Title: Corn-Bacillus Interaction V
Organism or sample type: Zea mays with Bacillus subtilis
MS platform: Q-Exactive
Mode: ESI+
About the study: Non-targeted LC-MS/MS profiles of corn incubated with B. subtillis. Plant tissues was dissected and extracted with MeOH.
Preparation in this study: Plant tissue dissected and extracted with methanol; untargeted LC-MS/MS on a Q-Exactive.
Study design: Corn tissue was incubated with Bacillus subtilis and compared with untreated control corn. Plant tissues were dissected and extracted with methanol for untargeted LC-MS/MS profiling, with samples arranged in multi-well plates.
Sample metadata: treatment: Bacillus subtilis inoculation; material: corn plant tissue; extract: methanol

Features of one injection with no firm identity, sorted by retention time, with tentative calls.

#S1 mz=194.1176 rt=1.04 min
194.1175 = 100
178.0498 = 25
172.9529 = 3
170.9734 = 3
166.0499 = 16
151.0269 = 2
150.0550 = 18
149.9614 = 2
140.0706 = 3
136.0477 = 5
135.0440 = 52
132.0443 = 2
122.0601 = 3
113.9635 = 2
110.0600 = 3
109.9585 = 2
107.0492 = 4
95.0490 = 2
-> Ion C11H16NO2+, likely [M+H]+ of C11H15NO2; structure open.
Peak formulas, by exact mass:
- m/z 194.1175 precursor
- m/z 150.0550 C8H8NO2+ loss of C3H8
- m/z 140.0706 C7H10NO2+ loss of C4H6
- m/z 135.0440 C8H7O2+ loss of C3H9N
- m/z 132.0443 C8H6NO+ loss of C3H10O
- m/z 122.0601 C7H8NO+ loss of C4H8O
- m/z 110.0600 C6H8NO+ loss of C5H8O
- m/z 107.0492 C7H7O+ loss of C4H9NO
- m/z 95.0490 C6H7O+ loss of C5H9NO

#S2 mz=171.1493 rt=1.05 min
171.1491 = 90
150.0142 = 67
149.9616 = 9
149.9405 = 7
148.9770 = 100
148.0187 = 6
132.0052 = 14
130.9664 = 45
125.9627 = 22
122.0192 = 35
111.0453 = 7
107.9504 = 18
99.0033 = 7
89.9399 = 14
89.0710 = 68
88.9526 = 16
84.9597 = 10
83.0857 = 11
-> Ion formula probably C9H19N2O+. This scan alone may not settle the call. Some main peaks are unassigned, so the spectrum may be mixed.

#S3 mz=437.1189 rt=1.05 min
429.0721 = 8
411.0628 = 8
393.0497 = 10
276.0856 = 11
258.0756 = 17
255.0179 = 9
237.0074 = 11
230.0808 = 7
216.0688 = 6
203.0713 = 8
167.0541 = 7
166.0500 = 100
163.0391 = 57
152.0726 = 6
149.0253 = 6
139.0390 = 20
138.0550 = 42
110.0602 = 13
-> Ranked ion formulas (unconfirmed): C19H21N2O10+ (80% of fragment height).

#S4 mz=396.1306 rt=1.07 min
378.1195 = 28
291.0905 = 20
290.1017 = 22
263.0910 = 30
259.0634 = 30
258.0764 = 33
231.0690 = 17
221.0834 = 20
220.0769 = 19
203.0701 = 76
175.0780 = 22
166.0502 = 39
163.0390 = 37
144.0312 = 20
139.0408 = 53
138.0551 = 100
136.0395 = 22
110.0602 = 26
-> Reads as calcium adduct ion (CaC15H27NO7Na+).

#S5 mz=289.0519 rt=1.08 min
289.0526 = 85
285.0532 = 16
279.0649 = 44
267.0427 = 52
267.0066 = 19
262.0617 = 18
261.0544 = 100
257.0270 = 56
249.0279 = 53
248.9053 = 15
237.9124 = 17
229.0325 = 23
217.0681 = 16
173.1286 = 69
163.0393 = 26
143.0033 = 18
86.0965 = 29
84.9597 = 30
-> Reads as iron adduct ion (FeC14H17O3+).

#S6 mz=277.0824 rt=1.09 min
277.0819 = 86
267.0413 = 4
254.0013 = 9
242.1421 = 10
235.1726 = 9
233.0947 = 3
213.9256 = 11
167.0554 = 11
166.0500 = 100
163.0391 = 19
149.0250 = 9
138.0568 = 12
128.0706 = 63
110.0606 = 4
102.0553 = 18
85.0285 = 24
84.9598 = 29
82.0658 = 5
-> Ranked ion formulas (unconfirmed): C13H13N2O5+ (54% of fragment height). Top candidate: [M+H]+ of C13H12N2O5. If C13H13N2O5+: peaks explained: 166.0500 C8H8NO3+, 163.0391 C9H7O3+, 110.0606 C6H8NO+, 102.0553 C4H8NO2+, 85.0285 C4H5O2+, 82.0658 C5H8N+.

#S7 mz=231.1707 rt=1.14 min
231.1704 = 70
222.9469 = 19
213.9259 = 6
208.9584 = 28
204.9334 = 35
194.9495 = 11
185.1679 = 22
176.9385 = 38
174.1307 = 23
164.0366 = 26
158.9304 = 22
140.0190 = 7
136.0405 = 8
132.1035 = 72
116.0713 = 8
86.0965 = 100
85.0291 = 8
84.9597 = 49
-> Ion C11H23N2O3+, likely [M+H]+ of C11H22N2O3; structure open. Some main peaks are unassigned, so the spectrum may be mixed.

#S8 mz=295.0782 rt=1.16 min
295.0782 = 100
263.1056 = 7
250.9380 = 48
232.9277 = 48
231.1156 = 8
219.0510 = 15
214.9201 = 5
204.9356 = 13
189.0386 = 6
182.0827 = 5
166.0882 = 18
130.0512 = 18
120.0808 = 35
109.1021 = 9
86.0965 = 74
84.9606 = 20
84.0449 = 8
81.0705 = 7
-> Likely inorganic or metal-containing ion. This scan alone may not settle the call.

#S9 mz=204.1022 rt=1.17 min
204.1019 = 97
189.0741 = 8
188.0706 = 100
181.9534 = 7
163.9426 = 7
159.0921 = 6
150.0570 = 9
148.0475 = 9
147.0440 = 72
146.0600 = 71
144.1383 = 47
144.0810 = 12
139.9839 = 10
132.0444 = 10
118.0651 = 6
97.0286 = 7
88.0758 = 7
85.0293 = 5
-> Ion formula probably C12H14NO2+.
Peak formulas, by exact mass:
- m/z 204.1019 precursor
- m/z 188.0706 C11H10NO2+ loss of CH4
- m/z 147.0440 C9H7O2+ loss of C3H7N
- m/z 146.0600 C9H8NO+ loss of C3H6O
- m/z 144.0810 C10H10N+ loss of C2H4O2
- m/z 132.0444 C8H6NO+ loss of C4H8O
- m/z 118.0651 C8H8N+ loss of C4H6O2
- m/z 97.0286 C5H5O2+ loss of C7H9N
- m/z 88.0758 C4H10NO+ loss of C8H4O
- m/z 85.0293 C4H5O2+ loss of C8H9N
Structure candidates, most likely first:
- N-cyclopropyl-3-(4-hydroxyphenyl)prop-2-enamide, O=C(C=Cc1ccc(O)cc1)NC1CC1 as [M+H]+: 26%
- CC(CO)NC(=O)C=Cc1ccc(O)cc1 as [M+H-H2O]+: 10%
- 3-(4-hydroxyphenyl)-N-[(2R)-2-hydroxypropyl]prop-2-enamide, CC(O)CNC(=O)C=Cc1ccc(O)cc1 as [M+H-H2O]+: 8%
- other: 56%

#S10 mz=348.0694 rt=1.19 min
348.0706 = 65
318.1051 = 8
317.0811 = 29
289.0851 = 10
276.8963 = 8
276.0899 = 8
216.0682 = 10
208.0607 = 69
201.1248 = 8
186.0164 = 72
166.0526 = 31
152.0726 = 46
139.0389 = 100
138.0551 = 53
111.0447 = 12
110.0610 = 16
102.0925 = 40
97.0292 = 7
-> Ion C14H15NNaO8+, likely [M+Na]+ of C14H15NO8; structure open. Another ion of the same compound would help confirm this.
Peak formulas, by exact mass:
- m/z 348.0706 precursor
- m/z 208.0607 C10H10NO4+ loss of C4H5NaO4
- m/z 186.0164 C8H5NNaO3+ loss of C6H10O5
- m/z 139.0389 C7H7O3+
- m/z 138.0551 C7H8NO2+
- m/z 111.0447 C6H7O2+
- m/z 110.0610 C6H8NO+
- m/z 97.0292 C5H5O2+

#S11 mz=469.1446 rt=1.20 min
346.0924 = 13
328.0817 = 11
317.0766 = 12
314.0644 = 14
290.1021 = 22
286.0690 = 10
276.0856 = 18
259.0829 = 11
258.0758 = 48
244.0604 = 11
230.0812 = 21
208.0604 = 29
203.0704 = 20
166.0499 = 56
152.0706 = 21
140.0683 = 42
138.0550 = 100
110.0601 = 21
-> Ranked ion formulas (unconfirmed): C20H25N2O11+ (93% of fragment height).

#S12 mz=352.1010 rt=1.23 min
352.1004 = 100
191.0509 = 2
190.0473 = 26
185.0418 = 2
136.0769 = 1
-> Ion C14H19NNaO8+, likely [M+Na]+ of C14H19NO8; structure open.
Peak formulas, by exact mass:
- m/z 352.1004 precursor
- m/z 190.0473 C8H9NNaO3+ loss of C6H10O5
- m/z 185.0418 C6H10NaO5+ loss of C8H9NO3
Structure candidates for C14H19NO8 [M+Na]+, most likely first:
- Lithospermoside, N#CC=C1C=CC(O)C(O)C1OC1OC(CO)C(O)C(O)C1O: 10%
- other: 90%

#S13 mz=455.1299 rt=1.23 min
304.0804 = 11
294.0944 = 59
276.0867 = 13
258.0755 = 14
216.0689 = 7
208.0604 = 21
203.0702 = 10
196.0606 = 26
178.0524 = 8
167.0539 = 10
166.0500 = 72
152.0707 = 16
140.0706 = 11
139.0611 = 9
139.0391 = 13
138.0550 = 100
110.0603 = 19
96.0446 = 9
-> By mass alone: 96.0446 C5H6NO+. Ranked ion formulas (unconfirmed): C19H23N2O11+ (96% of fragment height).

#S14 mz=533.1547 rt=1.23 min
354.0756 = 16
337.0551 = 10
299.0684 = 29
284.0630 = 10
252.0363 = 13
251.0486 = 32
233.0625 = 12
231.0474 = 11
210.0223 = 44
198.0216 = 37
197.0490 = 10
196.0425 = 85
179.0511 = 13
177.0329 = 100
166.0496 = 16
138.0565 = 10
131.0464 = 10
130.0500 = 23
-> Ion C20H29N4O11S+, likely [M+H]+ of C20H28N4O11S; structure open. Likely class: Carboxylic acids and derivatives.
Peak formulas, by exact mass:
- m/z 354.0756 C14H16N3O6S+ loss of C6H13NO5
- m/z 299.0684 C12H15N2O5S+
- m/z 284.0630 C8H14NO10+
- m/z 252.0363 C7H10NO9+
- m/z 210.0223 C9H8NO3S+
- m/z 198.0216 C8H8NO3S+
- m/z 196.0425 C9H10NO2S+
- m/z 179.0511 C8H9N3S+•
- m/z 166.0496 C8H8NO3+
- m/z 130.0500 C5H8NO3+

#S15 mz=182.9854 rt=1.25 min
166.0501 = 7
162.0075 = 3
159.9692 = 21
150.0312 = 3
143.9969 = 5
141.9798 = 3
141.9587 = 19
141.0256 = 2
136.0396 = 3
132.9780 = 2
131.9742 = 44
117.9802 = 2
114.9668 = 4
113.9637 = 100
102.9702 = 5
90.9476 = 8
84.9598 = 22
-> Likely inorganic or metal-containing ion.

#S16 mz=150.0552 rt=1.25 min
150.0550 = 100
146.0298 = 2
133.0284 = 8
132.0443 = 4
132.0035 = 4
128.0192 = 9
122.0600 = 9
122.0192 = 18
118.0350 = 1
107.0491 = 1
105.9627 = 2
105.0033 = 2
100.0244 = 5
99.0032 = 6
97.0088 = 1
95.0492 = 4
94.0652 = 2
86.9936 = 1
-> Ion C8H8NO2+, likely [M+H]+ of C8H7NO2; structure open.

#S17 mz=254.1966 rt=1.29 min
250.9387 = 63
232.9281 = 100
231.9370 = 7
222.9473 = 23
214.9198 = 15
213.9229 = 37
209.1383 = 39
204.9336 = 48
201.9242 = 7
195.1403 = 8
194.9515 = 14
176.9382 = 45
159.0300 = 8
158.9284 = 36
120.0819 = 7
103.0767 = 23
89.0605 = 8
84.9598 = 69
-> Ion formula probably C11H28NO5+. This scan alone may not settle the call. Some main peaks are unassigned, so the spectrum may be mixed.

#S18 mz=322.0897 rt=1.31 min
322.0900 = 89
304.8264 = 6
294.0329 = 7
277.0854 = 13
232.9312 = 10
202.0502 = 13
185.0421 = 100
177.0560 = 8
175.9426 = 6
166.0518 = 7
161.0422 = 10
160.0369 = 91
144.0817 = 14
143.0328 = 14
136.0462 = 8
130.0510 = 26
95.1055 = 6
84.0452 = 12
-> Ion C13H17NNaO7+, likely [M+Na]+ of C13H17NO7; structure open. This scan alone may not settle the call.
Peak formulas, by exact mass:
- m/z 322.0900 precursor
- m/z 202.0502 C11H8NO3+ loss of C2H9NaO4
- m/z 185.0421 C6H10NaO5+ loss of C7H7NO2
- m/z 160.0369 C7H7NNaO2+ loss of C6H10O5
- m/z 144.0817 C10H10N+ loss of C3H7NaO7
- m/z 84.0452 C4H6NO+
Structure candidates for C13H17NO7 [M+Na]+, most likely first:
- anthraniloyl-O-glucose, Nc1ccccc1C(=O)OC1OC(CO)C(O)C(O)C1O: 31%
- O=C(Nc1ccccc1)OC1OC(CO)C(O)C(O)C1O: 7%
- other: 62%

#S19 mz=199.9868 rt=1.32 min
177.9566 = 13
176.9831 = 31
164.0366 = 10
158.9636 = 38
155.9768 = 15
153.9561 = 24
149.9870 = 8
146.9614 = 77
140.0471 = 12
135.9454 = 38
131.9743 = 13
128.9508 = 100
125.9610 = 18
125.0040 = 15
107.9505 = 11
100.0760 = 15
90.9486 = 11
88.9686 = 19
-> Likely inorganic or metal-containing ion.

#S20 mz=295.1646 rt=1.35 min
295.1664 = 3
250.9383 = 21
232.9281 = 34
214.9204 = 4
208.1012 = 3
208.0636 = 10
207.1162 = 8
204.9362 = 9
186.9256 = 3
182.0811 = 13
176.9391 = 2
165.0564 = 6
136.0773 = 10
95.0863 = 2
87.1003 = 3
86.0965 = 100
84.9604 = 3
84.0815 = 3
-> Likely H-Leu-Tyr-OH, CC(C)CC(N)C(=O)NC(Cc1ccc(O)cc1)C(=O)O or a close isomer (C15H22N2O4, [M+H]+). Likely class: Carboxylic acids and derivatives.
Peak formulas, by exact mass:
- m/z 295.1664 precursor
- m/z 182.0811 C9H12NO3+ loss of C6H11NO
- m/z 86.0965 C5H12N+
Structure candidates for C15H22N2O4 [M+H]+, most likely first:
- H-Leu-Tyr-OH, CC(C)CC(N)C(=O)NC(Cc1ccc(O)cc1)C(=O)O: 21%
- Ile-Tyr, CCC(C)C(N)C(=O)NC(Cc1ccc(O)cc1)C(=O)O: 14%
- other: 65%

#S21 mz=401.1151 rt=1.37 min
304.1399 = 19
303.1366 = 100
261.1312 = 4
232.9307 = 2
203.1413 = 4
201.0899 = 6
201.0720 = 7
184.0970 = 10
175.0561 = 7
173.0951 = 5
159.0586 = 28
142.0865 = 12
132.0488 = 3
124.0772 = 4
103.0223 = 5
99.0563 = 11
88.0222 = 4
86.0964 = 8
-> Tentatively S-acetylphosphopantotheine, CC(=O)SCCNC(=O)CCNC(=O)C(O)C(C)(C)COP(=O)(O)O (C13H25N2O8PS, [M+H]+). Likely class: Carboxylic acids and derivatives.
Peak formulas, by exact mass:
- m/z 303.1366 C13H23N2O4S+ loss of H3PO4
- m/z 184.0970 C9H14NO3+
- m/z 173.0951 C12H13O+
- m/z 159.0586 C6H11N2OS+
- m/z 142.0865 C7H12NO2+
- m/z 99.0563 C4H7N2O+
- m/z 88.0222 C3H6NS+
- m/z 86.0964 C5H12N+
Structure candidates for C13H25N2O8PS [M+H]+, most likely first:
- S-acetylphosphopantotheine, CC(=O)SCCNC(=O)CCNC(=O)C(O)C(C)(C)COP(=O)(O)O: 68%
- other: 32%

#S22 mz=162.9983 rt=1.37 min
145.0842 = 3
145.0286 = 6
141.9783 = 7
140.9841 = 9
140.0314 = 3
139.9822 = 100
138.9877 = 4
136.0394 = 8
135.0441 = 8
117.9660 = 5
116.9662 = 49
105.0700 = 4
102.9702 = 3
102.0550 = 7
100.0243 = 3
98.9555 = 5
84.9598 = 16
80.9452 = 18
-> Likely inorganic or metal-containing ion.

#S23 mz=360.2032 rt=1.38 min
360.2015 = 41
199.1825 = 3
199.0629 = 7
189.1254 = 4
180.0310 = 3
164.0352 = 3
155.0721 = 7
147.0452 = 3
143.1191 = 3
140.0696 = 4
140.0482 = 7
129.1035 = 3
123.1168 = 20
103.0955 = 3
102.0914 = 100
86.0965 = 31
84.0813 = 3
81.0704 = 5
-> Ion C17H30NO7+, likely [M+H]+ of C17H29NO7; structure open. This scan alone may not settle the call.
Peak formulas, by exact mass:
- m/z 360.2015 precursor
- m/z 123.1168 C9H15+
- m/z 102.0914 C5H12NO+
- m/z 86.0965 C5H12N+
- m/z 81.0704 C6H9+
Structure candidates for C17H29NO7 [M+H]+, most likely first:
- CC1(C)CC(OC(=O)CC(CC(=O)O)C(=O)O)CC(C)(C)N1CCO (in silico): 11%
- other: 89%

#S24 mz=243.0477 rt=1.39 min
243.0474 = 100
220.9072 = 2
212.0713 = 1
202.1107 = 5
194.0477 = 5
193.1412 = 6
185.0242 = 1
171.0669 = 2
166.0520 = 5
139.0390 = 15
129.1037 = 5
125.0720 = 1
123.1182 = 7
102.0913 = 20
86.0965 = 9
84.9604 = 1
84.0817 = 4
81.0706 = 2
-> Unassigned.

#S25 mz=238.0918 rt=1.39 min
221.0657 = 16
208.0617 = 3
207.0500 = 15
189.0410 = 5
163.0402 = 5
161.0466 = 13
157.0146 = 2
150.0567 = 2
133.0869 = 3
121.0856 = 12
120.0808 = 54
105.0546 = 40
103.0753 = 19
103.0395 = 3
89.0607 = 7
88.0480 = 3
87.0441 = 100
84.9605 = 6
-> Ion C8H16NO7+, likely [M+NH4]+ of C8H12O7; structure open.
Peak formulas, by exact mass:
- m/z 221.0657 C8H13O7+ loss of NH3
- m/z 207.0500 C7H11O7+ loss of CH5N
- m/z 105.0546 C4H9O3+ loss of C4H7NO4
- m/z 103.0753 C5H11O2+ loss of C3H5NO5
- m/z 89.0607 C4H9O2+ loss of C4H7NO5
- m/z 87.0441 C4H7O2+ loss of C4H9NO5
